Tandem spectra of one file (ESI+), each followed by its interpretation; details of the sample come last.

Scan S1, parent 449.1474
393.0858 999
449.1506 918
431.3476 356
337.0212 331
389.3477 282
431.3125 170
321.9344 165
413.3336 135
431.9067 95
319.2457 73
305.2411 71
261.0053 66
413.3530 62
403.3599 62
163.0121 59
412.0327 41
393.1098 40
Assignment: Ion formula probably C19H31O8P2+. This scan alone may not settle the call. tR 1.0 min.

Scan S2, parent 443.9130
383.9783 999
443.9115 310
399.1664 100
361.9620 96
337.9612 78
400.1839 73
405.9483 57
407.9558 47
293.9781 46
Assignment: Likely inorganic or metal-containing ion. Estimated probability 0.80. tR 0.5 min.

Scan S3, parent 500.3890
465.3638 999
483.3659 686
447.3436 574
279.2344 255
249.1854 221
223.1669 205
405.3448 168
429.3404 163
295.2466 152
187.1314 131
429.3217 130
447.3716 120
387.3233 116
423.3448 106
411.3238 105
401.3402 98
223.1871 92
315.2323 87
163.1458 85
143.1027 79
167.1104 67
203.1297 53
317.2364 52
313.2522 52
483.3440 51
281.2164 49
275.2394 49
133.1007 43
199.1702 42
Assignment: Ion formula probably C28H54NO6+. tR 0.9 min.

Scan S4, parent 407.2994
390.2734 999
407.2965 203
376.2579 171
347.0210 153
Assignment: Likely formula C22H35N3O3 ([M+NH4]+, ion C22H39N4O3+). Estimated probability 0.74. tR 0.7 min.
Peak formulas, by exact mass: 376.2579 = C21H34N3O3+ loss of CH5N | 390.2734 = C22H36N3O3+ loss of NH3

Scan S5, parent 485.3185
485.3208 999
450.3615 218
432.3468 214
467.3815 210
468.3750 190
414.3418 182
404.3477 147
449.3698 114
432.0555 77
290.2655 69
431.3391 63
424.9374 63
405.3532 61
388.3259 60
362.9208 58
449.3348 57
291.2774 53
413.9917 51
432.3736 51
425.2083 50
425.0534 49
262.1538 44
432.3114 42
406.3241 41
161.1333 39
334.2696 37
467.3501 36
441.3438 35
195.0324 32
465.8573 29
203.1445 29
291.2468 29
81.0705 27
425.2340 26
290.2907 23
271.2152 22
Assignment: By mass alone: 161.1333 C12H17+, 81.0705 C6H9+. tR 0.8 min.

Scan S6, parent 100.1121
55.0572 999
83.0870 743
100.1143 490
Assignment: Ion formula C6H14N+; adduct and structure open. tR 0.9 min.

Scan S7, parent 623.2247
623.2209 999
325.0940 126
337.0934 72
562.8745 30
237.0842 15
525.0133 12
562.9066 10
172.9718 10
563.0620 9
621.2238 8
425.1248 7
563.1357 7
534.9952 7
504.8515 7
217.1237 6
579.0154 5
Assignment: Formula candidates: C37H35O9+ 0.23. tR 0.5 min.

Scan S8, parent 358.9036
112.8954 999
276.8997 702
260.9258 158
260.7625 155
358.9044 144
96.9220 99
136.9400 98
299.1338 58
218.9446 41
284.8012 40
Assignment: Likely inorganic or metal-containing ion. Estimated probability 0.80. tR 0.4 min.

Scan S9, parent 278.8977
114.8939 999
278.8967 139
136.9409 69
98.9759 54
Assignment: Likely inorganic or metal-containing ion. Estimated probability 0.80. tR 0.4 min.

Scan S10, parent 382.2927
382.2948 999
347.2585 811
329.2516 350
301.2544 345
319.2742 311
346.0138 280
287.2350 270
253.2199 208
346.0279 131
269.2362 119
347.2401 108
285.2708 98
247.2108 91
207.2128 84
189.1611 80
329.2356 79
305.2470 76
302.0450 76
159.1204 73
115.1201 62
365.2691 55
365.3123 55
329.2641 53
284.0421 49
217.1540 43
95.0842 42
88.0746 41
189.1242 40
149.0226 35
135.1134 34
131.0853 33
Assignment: Ion formula C22H40NO4+; adduct and structure open. tR 0.8 min.

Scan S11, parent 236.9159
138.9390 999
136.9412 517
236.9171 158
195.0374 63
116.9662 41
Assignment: Likely inorganic or metal-containing ion. Estimated probability 0.80. tR 0.4 min.

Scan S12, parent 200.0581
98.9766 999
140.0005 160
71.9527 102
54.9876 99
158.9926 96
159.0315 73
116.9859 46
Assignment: Likely calcium adduct ion: CaC7H14NO3+. Estimated probability 0.58. tR 0.9 min.

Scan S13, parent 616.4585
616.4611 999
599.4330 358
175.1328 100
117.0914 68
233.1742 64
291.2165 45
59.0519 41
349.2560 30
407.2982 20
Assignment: Ion formula C30H66NO11+; adduct and structure open. This scan alone may not settle the call. tR 0.6 min.

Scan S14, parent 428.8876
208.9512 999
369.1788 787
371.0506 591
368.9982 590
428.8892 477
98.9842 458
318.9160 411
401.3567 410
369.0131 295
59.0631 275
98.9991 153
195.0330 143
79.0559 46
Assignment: Ion formula C9H16Cl6O4P+; adduct and structure open. tR 0.9 min.

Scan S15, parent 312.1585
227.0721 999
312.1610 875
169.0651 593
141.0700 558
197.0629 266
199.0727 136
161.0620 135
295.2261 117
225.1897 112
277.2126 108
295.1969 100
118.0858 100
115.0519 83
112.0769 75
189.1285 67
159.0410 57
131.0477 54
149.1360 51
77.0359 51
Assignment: By mass alone: 141.0700 C11H9+, 118.0858 C5H12NO2+, 112.0769 C6H10NO+. tR 0.7 min.

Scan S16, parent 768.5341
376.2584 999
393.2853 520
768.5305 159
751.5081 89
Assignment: Likely formula C21H33N3O3 ([2M+NH4]+, ion C42H70N7O6+). This ion alone may not settle the call. Estimated probability 0.71. tR 0.8 min.
Peak formulas, by exact mass: 393.2853 = C21H37N4O3+ | 751.5081 = C42H67N6O6+ loss of NH3 | 768.5305 = C42H70N7O6+ (precursor)

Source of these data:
Organism or sample type: Homo sapiens
Method: positive mode QTOF
Clinical group: healthy control
Material: fasted plasma
Dataset: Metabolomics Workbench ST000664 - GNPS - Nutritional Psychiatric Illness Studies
Keywords: Metabolomics Workbench, ST000664, MS analysis
